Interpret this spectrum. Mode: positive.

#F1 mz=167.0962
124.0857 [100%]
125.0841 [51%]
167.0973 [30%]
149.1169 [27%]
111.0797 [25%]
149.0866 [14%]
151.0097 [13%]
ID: Losses from the precursor: H2O to 149.0866. No formula scored well. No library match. Retention 550 s.

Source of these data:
Species: Homo sapiens
Mass spectrometer: maXis
Preparation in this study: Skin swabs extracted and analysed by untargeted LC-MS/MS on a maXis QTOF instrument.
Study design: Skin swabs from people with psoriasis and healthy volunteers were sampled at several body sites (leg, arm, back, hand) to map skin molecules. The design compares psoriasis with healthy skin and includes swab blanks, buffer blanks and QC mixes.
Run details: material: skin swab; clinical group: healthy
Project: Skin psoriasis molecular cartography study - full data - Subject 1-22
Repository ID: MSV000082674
